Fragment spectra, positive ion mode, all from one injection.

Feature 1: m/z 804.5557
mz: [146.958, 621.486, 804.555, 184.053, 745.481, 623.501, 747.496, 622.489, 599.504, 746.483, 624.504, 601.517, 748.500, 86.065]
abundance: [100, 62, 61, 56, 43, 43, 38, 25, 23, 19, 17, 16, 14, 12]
label: [null, null, "C44H80NNaO8P+ (precursor)", null, "C41H71NaO8P+", null, null, null, "C39H67O4+", null, null, null, null, null]
Interpretation: Best ion formula, uncertain: C44H80NNaO8P+. A better scan would help confirm this. RT 426 s.

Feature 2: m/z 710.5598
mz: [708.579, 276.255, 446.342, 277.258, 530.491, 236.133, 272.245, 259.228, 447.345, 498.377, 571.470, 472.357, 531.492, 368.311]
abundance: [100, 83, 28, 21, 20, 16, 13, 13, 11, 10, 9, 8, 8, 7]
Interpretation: Best ion formula, uncertain: C41H76NO8+. A better scan would help confirm this. RT 428 s.

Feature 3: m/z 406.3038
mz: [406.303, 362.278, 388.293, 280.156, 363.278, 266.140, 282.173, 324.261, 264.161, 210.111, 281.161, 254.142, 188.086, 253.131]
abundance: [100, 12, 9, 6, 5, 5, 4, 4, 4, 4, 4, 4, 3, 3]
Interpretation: Precursor loses H2O to 388.293. No confident formula. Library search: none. RT 429 s.

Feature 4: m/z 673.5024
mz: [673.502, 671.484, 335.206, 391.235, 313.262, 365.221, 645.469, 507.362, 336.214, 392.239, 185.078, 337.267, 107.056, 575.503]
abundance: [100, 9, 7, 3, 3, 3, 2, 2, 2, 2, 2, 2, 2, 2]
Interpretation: Precursor loses C2H4 to 645.469. No confident formula. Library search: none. RT 431 s.

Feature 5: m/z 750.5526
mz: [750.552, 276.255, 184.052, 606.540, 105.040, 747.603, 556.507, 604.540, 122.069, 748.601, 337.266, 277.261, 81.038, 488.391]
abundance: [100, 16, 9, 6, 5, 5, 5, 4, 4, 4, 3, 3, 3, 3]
label: ["C43H76NO9+ (precursor)", "C15H34NO3+", "C12H8O2+•", "C42H70O2+•", null, null, "C37H66NO2+", "C39H72O4+•", null, null, null, null, null, null]
Interpretation: Best ion formula, uncertain: C43H76NO9+. A better scan would help confirm this. RT 431 s.

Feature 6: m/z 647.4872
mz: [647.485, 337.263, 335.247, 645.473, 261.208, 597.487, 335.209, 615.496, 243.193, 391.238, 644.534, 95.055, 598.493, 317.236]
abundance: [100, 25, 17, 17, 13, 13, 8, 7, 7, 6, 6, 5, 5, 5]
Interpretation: No confident formula. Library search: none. RT 433 s.

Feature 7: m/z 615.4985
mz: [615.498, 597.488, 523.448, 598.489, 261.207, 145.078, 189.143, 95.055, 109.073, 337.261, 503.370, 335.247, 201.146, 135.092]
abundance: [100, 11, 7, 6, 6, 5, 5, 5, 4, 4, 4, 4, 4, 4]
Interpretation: Precursor loses H2O to 597.488. By mass alone: 135.092 C8H11N2+. No confident formula. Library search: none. RT 434 s.

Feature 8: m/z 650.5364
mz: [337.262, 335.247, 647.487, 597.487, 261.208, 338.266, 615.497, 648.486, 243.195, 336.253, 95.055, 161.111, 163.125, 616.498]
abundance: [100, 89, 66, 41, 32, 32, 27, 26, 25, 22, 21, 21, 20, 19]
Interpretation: Precursor loses H2O + NH3 to 615.497. No confident formula. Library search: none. RT 436 s.

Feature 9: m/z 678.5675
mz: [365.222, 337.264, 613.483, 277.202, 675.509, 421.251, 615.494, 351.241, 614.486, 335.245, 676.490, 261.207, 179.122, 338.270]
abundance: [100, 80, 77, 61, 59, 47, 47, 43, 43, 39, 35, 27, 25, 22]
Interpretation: No confident formula. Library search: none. RT 436 s.

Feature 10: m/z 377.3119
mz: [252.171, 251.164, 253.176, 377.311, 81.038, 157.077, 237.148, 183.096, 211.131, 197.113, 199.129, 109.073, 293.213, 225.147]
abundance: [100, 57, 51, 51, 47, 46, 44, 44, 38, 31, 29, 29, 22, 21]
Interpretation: No confident formula. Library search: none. RT 437 s.

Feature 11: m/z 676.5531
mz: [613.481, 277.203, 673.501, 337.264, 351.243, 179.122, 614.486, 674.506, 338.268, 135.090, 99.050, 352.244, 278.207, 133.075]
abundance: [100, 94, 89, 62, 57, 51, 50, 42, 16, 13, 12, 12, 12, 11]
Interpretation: By mass alone: 133.075 C8H9N2+. No confident formula. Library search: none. RT 439 s.

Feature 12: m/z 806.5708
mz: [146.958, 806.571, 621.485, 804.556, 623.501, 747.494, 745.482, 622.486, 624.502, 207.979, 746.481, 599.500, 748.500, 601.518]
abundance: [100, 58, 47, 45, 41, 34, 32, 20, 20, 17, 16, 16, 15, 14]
label: [null, "C46H81NO8P+ (precursor)", null, null, null, "C43H72O8P+", null, null, null, null, null, "C39H67O4+", null, "C39H69O4+"]
Interpretation: Best ion formula, uncertain: C46H81NO8P+. RT 446 s.

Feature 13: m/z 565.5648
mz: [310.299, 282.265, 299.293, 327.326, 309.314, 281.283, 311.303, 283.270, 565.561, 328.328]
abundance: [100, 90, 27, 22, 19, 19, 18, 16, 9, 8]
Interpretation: Tentative formulas, best first: C36H73N2O2+ 0.14. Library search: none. RT 446 s.

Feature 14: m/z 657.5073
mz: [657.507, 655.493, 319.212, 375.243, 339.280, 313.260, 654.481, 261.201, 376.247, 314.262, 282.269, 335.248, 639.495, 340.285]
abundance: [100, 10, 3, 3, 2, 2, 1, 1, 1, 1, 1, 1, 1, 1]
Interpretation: Best ion formula, uncertain: C39H70NaO6+. The call may need more than this one scan. RT 452 s.

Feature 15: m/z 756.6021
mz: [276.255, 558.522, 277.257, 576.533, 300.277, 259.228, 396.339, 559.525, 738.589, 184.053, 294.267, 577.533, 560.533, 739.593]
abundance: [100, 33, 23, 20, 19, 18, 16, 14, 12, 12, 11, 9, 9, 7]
label: ["C15H34NO3+", null, null, "C37H70NO3+", null, "C15H31O3+", "C28H44O+•", null, "C43H80NO8+", null, null, "C41H69O+", null, null]
Interpretation: Likely the lipid HexCer 37:2;O3 (C43H81NO9, [M+H]+). A better scan would help confirm this. RT 452 s.

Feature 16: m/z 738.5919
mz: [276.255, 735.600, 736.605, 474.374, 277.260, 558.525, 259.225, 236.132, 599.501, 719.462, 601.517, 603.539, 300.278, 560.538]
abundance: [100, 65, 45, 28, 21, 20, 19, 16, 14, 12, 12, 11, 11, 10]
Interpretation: Best ion formula, uncertain: C43H80NO8+. This ion alone may not settle the call. RT 454 s.

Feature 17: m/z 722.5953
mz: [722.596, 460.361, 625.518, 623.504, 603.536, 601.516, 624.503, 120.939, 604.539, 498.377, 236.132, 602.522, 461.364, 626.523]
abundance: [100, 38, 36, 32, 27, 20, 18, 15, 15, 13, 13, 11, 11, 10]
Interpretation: No confident formula. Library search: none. RT 462 s.

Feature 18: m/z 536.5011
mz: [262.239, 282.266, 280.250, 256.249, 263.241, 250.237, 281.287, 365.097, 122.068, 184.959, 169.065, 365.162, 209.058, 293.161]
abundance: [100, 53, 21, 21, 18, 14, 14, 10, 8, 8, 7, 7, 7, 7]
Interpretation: No confident formula. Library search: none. RT 470 s.

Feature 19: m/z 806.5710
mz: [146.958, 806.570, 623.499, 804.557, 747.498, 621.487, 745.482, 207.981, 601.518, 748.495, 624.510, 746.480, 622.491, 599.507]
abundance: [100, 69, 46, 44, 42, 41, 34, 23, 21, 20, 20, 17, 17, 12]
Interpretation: Best ion formula, uncertain: C46H81NO8P+. RT 480 s.

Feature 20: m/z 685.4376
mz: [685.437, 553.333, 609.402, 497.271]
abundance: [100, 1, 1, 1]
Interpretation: Best ion formula, uncertain: C42H63NaO4P+. This ion alone may not settle the call. RT 509 s.

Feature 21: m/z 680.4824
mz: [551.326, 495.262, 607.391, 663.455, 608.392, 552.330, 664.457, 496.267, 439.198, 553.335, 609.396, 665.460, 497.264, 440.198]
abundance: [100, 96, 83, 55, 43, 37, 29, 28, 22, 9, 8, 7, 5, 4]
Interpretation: Likely Tris(2,4-di-tert-butylphenyl)phosphate, CC(C)(C)c1ccc(OP(=O)(Oc2ccc(C(C)(C)C)cc2C(C)(C)C)Oc2ccc(C(C)(C)C)cc2C(C)(C)C)c(C(C)(C)C)c1 (C42H63O4P, [M+NH4]+). RT 511 s.

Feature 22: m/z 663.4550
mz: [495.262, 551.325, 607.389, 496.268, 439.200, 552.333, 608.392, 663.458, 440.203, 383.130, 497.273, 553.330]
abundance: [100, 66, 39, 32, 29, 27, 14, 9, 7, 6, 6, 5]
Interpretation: Best ion formula, uncertain: C42H64O4P+. This ion alone may not settle the call. RT 511 s.

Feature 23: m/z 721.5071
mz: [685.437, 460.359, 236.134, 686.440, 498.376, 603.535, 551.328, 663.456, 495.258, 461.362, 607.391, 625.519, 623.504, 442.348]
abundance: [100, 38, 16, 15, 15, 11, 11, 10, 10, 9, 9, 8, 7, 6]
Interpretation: Best ion formula, uncertain: C44H70N2O4P+. This ion alone may not settle the call. Much of the strong signal is not assigned to this ion. RT 513 s.

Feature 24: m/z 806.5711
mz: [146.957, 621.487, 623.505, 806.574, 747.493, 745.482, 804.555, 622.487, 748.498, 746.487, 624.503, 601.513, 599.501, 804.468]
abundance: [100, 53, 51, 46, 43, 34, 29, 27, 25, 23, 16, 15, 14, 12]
label: [null, null, "C41H67O4+", "C46H81NO8P+ (precursor)", "C43H72O8P+", null, null, null, null, "C43H71O8P+•", null, null, "C39H67O4+", null]
Interpretation: Best ion formula, uncertain: C46H81NO8P+. RT 516 s.

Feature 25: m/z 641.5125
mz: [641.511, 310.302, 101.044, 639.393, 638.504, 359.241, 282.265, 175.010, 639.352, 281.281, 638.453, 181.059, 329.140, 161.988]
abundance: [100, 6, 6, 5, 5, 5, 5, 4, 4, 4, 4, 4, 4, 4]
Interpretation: Best ion formula, uncertain: C39H70NaO5+. A better scan would help confirm this. RT 527 s.

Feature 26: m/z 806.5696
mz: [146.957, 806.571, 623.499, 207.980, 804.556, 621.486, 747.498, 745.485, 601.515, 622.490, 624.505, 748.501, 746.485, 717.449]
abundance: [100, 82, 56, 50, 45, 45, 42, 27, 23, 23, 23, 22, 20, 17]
label: [null, "C46H81NO8P+ (precursor)", "C34H72O7P+", null, null, null, "C43H72O8P+", null, null, null, null, "C43H73O8P+•", "C43H71O8P+•", null]
Interpretation: Best ion formula, uncertain: C46H81NO8P+. RT 547 s.

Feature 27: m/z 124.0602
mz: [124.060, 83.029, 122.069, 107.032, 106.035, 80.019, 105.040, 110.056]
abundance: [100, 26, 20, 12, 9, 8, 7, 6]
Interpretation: Best ion formula, uncertain: C2H7N5Na+. A better scan would help confirm this. RT 554 s.

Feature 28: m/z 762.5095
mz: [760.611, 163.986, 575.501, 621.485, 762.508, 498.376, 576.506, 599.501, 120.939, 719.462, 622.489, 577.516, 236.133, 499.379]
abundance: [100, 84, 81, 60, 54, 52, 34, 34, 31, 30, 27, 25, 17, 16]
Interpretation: The ion is C41H74NNaO8P+. This ion alone may not settle the call. RT 557 s.

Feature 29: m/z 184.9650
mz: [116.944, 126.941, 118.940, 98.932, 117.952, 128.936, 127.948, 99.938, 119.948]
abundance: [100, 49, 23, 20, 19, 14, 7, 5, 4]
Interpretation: Likely inorganic or metal-containing ion. RT 562 s.

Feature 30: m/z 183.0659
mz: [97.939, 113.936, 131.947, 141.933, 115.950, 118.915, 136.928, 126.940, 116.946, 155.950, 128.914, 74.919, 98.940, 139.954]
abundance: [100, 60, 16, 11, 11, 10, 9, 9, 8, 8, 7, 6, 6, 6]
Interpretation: Likely inorganic or metal-containing ion. RT 584 s.

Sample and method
Organism or sample type: Amanita protecta
Acquired on: impact HD
Sample: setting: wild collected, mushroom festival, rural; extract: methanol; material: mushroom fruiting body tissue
Title: Mount Pisgah Mushrooms 2019 Samples
